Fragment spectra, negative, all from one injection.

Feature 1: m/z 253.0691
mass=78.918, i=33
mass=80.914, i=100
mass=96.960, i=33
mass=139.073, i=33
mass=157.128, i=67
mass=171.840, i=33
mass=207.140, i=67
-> Best ion formula, uncertain: C10H12F3O4-. This ion alone may not settle the call. Some main peaks are unassigned, so the spectrum may be mixed. The spectrum may be mixed. It comes off at 1.1 min.

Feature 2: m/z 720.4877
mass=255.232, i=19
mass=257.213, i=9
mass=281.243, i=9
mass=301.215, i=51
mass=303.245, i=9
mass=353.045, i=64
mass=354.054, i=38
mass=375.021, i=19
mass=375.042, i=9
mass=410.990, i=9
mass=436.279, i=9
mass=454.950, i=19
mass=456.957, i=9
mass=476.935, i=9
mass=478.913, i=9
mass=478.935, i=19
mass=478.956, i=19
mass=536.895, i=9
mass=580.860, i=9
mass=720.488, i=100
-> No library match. Candidate ion formulas, none certain: C37H71NO10P- (59% of fragment height). The spectrum may be mixed. It comes off at 1.1 min.

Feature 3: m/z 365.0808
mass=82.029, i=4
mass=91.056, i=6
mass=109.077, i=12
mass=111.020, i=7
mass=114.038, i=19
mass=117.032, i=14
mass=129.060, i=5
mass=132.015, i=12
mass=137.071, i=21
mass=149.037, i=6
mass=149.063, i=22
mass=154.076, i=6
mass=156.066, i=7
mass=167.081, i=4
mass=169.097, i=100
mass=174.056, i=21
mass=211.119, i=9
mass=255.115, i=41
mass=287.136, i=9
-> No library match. Candidate ion formulas, none certain: C16H17N2O6S- (91% of fragment height). By mass alone: 109.077 C6H9N2-. It comes off at 1.4 min.

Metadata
Source: Homo sapiens
Acquired on: ABI Sciex 6600 TripleTOF
Study design: Untargeted metabolomics of wild-type and circLARP2-deficient (CRISPR knockout) PLC hepatocellular carcinoma cells. The study asks how loss of this circular RNA changes cellular metabolism and lipid content.
Genotype: circLARP2 knockout
Strain: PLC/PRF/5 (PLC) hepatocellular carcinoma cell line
Material: Cultured cells
Sample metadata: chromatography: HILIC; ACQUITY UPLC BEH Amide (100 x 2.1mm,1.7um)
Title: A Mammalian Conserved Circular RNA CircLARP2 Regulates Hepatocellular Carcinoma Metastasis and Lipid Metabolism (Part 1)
